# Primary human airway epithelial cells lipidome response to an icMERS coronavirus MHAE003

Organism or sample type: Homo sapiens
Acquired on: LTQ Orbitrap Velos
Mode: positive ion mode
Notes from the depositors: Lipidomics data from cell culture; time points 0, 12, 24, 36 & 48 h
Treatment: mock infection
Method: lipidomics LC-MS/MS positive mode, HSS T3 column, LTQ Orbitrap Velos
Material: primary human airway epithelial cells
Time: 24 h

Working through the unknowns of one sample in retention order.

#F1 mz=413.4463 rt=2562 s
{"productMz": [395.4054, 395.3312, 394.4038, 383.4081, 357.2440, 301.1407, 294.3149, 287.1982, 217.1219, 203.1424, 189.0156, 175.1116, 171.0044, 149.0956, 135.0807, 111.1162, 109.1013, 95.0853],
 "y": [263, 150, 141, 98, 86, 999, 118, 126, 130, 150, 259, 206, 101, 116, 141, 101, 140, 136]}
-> Small ions: 135.0807 C9H11O+, 111.1162 C8H15+, 109.1013 C8H13+, 95.0853 C7H11+.

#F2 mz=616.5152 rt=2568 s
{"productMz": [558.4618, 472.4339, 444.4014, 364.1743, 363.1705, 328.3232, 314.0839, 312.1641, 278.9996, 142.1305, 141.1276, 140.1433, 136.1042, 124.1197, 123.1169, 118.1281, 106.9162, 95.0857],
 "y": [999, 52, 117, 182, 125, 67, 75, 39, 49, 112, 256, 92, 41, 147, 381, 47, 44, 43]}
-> Small ions: 140.1433 C9H18N+, 123.1169 C9H15+.

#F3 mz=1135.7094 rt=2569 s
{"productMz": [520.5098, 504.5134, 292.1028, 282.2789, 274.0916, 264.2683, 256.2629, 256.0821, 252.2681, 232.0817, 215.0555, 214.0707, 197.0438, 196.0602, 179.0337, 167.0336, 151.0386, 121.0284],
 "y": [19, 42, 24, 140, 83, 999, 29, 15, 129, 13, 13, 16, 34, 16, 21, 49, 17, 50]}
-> Tentatively GM3 d18:1/16:0, CCCCCCCCCCCCCC=CC(O)C(COC1OC(CO)C(OC2OC(CO)C(O)C(OC3(C(=O)O)CC(O)C(NC(C)=O)C(C(O)C(O)CO)O3)C2O)C(O)C1O)NC(=O)CCCCCCCCCCCCCCC or a related isomer (C57H104N2O21, [M+H-H2O]+). Class: Sphingolipids.
Peak assignments: 504.5134 C34H66NO+ | 282.2789 C18H36NO+ | 274.0916 C11H16NO7+ | 264.2683 C18H34N+ | 252.2681 C17H34N+ | 167.0336 C8H7O4+ | 121.0284 C7H5O2+
Structure candidates for C57H104N2O21 [M+H-H2O]+, most likely first: 0.30 GM3 d18:1/16:0, CCCCCCCCCCCCCC=CC(O)C(COC1OC(CO)C(OC2OC(CO)C(O)C(OC3(C(=O)O)CC(O)C(NC(C)=O)C(C(O)C(O)CO)O3)C2O)C(O)C1O)NC(=O)CCCCCCCCCCCCCCC | 0.70 other

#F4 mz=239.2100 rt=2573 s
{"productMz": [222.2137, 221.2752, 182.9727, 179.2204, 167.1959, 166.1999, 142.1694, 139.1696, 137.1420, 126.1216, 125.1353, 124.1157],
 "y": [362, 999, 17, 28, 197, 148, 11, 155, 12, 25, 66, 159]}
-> Composition C14H27N2O+; not identified further. A better scan would help confirm this. Some main peaks are unassigned, so the spectrum may be mixed.

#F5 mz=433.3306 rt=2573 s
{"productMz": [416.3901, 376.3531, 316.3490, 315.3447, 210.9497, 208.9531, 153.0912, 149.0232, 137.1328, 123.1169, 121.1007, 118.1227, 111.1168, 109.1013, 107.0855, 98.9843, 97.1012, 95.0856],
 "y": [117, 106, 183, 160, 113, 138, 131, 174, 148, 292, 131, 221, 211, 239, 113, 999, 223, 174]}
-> Best ion formula, uncertain: C27H45O4+.

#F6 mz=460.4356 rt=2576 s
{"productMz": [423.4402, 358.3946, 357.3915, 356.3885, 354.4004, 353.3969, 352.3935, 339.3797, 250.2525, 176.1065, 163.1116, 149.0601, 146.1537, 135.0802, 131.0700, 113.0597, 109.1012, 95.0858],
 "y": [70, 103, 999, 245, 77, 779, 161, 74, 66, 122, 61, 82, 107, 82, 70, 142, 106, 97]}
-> Small ions: 146.1537 C8H20NO+, 109.1012 C8H13+, 95.0858 C7H11+.

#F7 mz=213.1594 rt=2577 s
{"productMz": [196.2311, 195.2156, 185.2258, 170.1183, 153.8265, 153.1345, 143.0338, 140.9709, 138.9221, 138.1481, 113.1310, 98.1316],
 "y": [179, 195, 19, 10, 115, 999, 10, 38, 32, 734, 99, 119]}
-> Composition C11H21N2O2+; not identified further. A better scan would help confirm this. Some main peaks are unassigned, so the spectrum may be mixed.

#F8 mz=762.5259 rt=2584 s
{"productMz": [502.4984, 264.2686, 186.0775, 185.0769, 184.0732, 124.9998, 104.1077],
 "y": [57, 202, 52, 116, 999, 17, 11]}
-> Likely formula C40H76NO10P ([M+H]+, ion C40H77NO10P+). Class: Glycerophospholipids.
Peak assignments: 502.4984 C34H64NO+ | 264.2686 C18H34N+ | 184.0732 C5H15NO4P+

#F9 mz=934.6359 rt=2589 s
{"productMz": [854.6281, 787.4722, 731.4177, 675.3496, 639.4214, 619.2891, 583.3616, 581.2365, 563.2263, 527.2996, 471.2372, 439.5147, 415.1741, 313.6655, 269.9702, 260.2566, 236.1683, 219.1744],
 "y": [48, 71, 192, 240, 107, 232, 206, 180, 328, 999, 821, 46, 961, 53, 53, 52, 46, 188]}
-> Tentatively CC(C)(C)c1cc(CCC(=O)OCC(CO)(COC(=O)CCc2cc(C(C)(C)C)c(O)c(C(C)(C)C)c2)COC(=O)CCc2cc(C(C)(C)C)c(O)c(C(C)(C)C)c2)cc(C(C)(C)C)c1O (C56H84O10, [M+NH4]+).
Peak assignments: 854.6281 C55H84NO6+ loss of CH4O4 | 639.4214 C39H59O7+ | 583.3616 C35H51O7+ | 581.2365 C32H37O10+ | 527.2996 C31H43O7+ | 471.2372 C27H35O7+ | 415.1741 C23H27O7+ | 260.2566 C15H34NO2+ | 219.1744 C15H23O+
Structure candidates for C56H84O10 [M+NH4]+, most likely first: 0.69 CC(C)(C)c1cc(CCC(=O)OCC(CO)(COC(=O)CCc2cc(C(C)(C)C)c(O)c(C(C)(C)C)c2)COC(=O)CCc2cc(C(C)(C)C)c(O)c(C(C)(C)C)c2)cc(C(C)(C)C)c1O | 0.31 other

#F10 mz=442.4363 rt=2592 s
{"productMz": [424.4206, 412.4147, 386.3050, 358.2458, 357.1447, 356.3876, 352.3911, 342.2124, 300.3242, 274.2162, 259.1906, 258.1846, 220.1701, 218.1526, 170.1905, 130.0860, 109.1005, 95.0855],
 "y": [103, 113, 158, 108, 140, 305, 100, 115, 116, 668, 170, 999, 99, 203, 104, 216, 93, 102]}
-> Small ions: 170.1905 C11H24N+, 109.1005 C8H13+, 95.0855 C7H11+.

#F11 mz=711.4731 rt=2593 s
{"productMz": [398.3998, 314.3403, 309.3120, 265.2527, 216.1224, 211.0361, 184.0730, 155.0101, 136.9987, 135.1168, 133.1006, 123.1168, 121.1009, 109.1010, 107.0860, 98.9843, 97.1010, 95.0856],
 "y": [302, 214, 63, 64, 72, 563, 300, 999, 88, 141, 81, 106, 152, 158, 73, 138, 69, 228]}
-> Small ions: 135.1168 C10H15+, 133.1006 C10H13+, 123.1168 C9H15+, 121.1009 C9H13+, 109.1010 C8H13+, 107.0860 C8H11+, 97.1010 C7H13+, 95.0856 C7H11+.

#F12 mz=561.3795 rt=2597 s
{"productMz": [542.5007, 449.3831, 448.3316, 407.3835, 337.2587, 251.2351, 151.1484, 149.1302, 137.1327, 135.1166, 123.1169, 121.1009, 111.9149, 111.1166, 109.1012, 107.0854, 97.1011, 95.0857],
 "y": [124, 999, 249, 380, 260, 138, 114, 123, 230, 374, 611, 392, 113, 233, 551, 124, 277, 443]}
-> Small ions: 151.1484 C11H19+, 137.1327 C10H17+, 135.1166 C10H15+, 123.1169 C9H15+, 121.1009 C9H13+, 111.1166 C8H15+, 109.1012 C8H13+, 107.0854 C8H11+, 97.1011 C7H13+, 95.0857 C7H11+.

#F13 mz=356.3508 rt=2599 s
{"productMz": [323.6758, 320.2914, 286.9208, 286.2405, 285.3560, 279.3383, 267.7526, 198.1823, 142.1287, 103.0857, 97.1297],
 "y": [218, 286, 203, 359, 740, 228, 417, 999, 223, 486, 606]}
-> Best ion formula, uncertain: C22H46NO2+. Some main peaks are unassigned, so the spectrum may be mixed.

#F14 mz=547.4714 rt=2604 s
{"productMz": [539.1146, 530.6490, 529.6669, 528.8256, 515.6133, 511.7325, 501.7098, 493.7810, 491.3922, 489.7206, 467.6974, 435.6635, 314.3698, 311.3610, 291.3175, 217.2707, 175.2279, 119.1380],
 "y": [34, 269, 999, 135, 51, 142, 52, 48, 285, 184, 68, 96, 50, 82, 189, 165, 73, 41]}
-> Composition C35H63O4+; not identified further. A better scan would help confirm this.

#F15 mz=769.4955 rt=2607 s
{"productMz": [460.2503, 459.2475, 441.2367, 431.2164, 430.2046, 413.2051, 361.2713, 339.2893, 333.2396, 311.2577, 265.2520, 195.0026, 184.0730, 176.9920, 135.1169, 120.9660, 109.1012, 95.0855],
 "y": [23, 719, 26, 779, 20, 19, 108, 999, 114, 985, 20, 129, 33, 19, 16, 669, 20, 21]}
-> Best ion formula, uncertain: C40H75NaO10P+. Another ion of the same compound would help confirm this.
Peak assignments: 339.2893 C21H39O3+ | 333.2396 C19H34NaO3+ | 311.2577 C19H35O3+ | 195.0026 C3H9NaO6P+

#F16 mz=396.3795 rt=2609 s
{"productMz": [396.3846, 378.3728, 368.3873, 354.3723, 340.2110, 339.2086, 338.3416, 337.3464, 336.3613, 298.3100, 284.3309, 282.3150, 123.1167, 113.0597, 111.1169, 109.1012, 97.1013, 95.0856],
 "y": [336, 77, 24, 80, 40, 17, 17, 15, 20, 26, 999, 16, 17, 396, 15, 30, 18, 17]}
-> Best ion formula, uncertain: C25H50NO2+.
Peak assignments: 396.3846 precursor | 378.3728 C25H48NO+ loss of H2O | 354.3723 C23H48NO+ loss of C2H2O | 284.3309 C19H42N+ loss of C6H8O2 | 113.0597 C6H9O2+

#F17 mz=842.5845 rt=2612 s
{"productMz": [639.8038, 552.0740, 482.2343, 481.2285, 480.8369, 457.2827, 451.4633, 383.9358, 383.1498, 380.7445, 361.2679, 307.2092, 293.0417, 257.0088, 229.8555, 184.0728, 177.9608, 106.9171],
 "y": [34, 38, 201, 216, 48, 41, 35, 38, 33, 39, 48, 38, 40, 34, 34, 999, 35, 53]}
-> Likely the lipid PS 40:3 (C46H84NO10P, [M+H]+).
Peak assignments: 293.0417 C10H14O8P+ | 184.0728 C5H15NO4P+

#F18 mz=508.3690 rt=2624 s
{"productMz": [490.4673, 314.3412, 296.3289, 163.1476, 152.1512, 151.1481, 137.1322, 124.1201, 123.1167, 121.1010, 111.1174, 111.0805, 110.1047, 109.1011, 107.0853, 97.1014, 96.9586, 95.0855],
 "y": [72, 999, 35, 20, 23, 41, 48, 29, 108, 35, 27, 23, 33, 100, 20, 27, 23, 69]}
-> Small ions: 123.1167 C9H15+, 109.1011 C8H13+, 95.0855 C7H11+.

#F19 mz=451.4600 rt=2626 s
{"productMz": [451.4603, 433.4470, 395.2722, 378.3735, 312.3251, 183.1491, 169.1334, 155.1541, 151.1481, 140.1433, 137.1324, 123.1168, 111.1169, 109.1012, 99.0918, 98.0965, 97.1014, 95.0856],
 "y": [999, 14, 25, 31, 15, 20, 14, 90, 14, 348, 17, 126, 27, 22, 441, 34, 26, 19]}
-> Best ion formula, uncertain: C29H59N2O+.
Peak assignments: 451.4603 precursor | 378.3735 C25H48NO+ loss of C4H11N | 183.1491 C10H19N2O+ | 155.1541 C9H19N2+ | 140.1433 C9H18N+ | 123.1168 C9H15+ | 111.1169 C8H15+ | 109.1012 C8H13+ | 99.0918 C5H11N2+ | 98.0965 C6H12N+ | 97.1014 C7H13+ | 95.0856 C7H11+
Structure candidates for C29H58N2O [M+H]+, most likely first: 0.16 CCCCCCCCCCCCCCCCCCCC(=O)NC1CC(C)(C)NC(C)(C)C1 (in silico) | 0.84 other

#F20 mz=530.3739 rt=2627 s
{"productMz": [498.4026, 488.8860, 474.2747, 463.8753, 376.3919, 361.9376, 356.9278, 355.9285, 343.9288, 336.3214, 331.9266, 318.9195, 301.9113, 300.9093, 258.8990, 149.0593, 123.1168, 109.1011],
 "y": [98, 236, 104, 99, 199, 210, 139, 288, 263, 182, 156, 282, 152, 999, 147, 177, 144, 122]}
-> Small ions: 123.1168 C9H15+, 109.1011 C8H13+.

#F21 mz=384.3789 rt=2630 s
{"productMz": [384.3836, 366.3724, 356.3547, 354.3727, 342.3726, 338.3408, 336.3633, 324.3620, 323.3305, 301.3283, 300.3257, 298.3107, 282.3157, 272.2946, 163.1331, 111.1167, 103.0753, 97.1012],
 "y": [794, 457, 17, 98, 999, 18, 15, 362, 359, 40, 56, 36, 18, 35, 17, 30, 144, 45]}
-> Best ion formula, uncertain: C24H50NO2+.
Peak assignments: 384.3836 precursor | 366.3724 C24H48NO+ loss of H2O | 354.3727 C23H48NO+ loss of CH2O | 342.3726 C22H48NO+ loss of C2H2O | 324.3620 C22H46N+ loss of C2H4O2 | 323.3305 C22H43O+ loss of C2H7NO | 300.3257 C19H42NO+ loss of C5H8O | 103.0753 C5H11O2+ | 97.1012 C7H13+

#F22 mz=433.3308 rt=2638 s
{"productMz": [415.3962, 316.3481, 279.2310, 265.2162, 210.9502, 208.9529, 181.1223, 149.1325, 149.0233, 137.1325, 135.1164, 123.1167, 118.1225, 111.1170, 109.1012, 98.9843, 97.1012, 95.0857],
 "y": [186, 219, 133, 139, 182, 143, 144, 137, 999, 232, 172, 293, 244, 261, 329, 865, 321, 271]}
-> Best ion formula, uncertain: C27H45O4+.
Peak assignments: 279.2310 C18H31O2+ loss of C9H14O2 | 265.2162 C17H29O2+ loss of C10H16O2 | 181.1223 C11H17O2+ | 149.1325 C11H17+ | 149.0233 C8H5O3+ | 137.1325 C10H17+ | 135.1164 C10H15+ | 123.1167 C9H15+ | 111.1170 C8H15+ | 109.1012 C8H13+ | 97.1012 C7H13+ | 95.0857 C7H11+

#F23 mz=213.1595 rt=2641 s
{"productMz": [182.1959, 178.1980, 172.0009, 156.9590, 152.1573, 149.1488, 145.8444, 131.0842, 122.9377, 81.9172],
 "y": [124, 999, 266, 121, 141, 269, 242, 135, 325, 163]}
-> Composition C11H21N2O2+; not identified further. A better scan would help confirm this. Some main peaks are unassigned, so the spectrum may be mixed.

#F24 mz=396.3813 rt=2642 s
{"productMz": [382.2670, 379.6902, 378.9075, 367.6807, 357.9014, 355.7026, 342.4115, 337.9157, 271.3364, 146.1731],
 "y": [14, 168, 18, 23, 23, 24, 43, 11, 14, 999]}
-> Best ion formula, uncertain: C25H50NO2+. A better scan would help confirm this. Some main peaks are unassigned, so the spectrum may be mixed.

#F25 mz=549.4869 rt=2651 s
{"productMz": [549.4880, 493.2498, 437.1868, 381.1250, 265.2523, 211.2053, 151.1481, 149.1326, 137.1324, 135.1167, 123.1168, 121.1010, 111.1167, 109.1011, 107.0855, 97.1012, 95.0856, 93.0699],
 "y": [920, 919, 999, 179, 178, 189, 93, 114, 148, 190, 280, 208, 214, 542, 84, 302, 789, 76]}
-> Best ion formula, uncertain: C35H65O4+.
Peak assignments: 549.4880 precursor | 265.2523 C18H33O+ | 211.2053 C14H27O+ | 151.1481 C11H19+ | 149.1326 C11H17+ | 137.1324 C10H17+ | 135.1167 C10H15+ | 123.1168 C9H15+ | 121.1010 C9H13+ | 111.1167 C8H15+ | 109.1011 C8H13+ | 107.0855 C8H11+ | 97.1012 C7H13+ | 95.0856 C7H11+ | 93.0699 C7H9+
